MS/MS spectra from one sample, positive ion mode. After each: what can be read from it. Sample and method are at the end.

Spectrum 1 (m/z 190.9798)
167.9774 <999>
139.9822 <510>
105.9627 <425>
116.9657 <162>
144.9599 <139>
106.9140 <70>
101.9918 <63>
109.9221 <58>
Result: Reads as inorganic or metal-containing ion. RT 5.9 min.

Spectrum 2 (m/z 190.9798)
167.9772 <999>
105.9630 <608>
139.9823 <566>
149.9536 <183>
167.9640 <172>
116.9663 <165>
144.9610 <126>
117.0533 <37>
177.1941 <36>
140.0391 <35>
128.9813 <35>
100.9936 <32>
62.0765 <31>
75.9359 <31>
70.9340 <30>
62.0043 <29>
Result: Reads as inorganic or metal-containing ion. RT 15.1 min.

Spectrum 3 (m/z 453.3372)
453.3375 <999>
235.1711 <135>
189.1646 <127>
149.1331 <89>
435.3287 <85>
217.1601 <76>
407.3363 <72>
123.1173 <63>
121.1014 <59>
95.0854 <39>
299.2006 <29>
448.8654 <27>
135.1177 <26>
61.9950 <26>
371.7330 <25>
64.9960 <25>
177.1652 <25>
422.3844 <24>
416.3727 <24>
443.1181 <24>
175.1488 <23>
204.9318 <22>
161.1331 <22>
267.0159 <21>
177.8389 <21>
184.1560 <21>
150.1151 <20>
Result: The ion is C30H45O3+. RT 8.2 min.

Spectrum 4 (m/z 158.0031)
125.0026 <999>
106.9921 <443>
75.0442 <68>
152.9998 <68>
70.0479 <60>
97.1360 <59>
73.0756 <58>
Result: Formula: undetermined. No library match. RT 7.3 min.

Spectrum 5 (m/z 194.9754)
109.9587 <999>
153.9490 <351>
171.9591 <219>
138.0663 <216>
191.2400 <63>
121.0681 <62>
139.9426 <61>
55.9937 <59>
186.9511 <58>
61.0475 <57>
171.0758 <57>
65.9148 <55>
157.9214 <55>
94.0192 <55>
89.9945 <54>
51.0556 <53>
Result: Reads as inorganic or metal-containing ion. RT 15.1 min.

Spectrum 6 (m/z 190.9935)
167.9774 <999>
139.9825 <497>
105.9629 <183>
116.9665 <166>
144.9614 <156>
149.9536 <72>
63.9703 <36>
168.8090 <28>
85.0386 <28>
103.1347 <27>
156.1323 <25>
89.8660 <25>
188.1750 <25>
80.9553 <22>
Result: Reads as inorganic or metal-containing ion. RT 15.8 min.

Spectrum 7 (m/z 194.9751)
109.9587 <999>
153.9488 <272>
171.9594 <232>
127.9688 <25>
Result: Reads as inorganic or metal-containing ion. RT 14.8 min.

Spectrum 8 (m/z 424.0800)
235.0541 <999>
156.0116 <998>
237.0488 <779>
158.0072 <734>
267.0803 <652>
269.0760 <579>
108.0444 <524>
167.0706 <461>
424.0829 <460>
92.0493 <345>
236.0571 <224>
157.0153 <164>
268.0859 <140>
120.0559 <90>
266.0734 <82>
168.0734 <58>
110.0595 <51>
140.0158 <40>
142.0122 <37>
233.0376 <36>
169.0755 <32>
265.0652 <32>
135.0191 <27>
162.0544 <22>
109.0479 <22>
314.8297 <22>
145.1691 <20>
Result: Formula: undetermined. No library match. RT 6.2 min.

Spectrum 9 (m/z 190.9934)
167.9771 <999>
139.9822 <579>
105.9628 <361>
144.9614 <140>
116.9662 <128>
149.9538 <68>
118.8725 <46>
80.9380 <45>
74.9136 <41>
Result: Reads as inorganic or metal-containing ion. RT 4.7 min.

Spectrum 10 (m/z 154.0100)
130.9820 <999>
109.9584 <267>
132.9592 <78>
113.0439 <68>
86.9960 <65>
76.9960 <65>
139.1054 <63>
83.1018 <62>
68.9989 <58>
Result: Reads as inorganic or metal-containing ion. This scan alone may not settle the call. RT 16.7 min.

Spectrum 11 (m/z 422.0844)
156.0117 <999> "C6H6NO2S+"
236.0574 <892> "C12H14NS2+ (C6H6N2O5 lost)"
268.0834 <759>
235.0541 <652> "C11H11N2O2S+ (C7H9NO3S lost)"
267.0800 <463> "C12H15N2O3S+ (C6H5NO2S lost)"
157.0153 <451>
108.0444 <291> "C6H6NO+"
167.0707 <215> "C9H11O3+"
92.0494 <169> "C6H6N+"
168.0742 <146>
109.0476 <114>
93.0525 <55>
266.0725 <54>
120.0557 <41> "C6H6N3+"
234.0407 <31>
140.0167 <25>
110.0602 <25>
Result: C18H20N3O5S2+; most likely C18H19N3O5S2 as [M+H]+. No structure assigned. Class: Benzene and substituted derivatives. This scan alone may not settle the call. RT 6.1 min.

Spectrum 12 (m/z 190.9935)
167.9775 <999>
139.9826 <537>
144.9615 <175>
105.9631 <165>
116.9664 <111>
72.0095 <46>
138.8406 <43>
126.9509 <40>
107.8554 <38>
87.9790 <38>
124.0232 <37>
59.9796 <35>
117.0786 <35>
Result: Reads as inorganic or metal-containing ion. RT 16.9 min.

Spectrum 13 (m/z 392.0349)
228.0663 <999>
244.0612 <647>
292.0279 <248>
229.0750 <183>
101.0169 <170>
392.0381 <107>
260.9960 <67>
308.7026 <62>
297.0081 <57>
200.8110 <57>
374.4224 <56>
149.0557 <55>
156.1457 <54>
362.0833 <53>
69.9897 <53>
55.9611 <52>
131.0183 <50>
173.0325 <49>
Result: Best ion formula, uncertain: C14H15N3NaO5S2+. RT 5.9 min.

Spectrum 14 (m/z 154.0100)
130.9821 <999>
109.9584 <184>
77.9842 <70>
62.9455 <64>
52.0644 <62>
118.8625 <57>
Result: Reads as inorganic or metal-containing ion. RT 5.3 min.

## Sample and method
Method: laboratory 4
Run type: pooled QC
Project: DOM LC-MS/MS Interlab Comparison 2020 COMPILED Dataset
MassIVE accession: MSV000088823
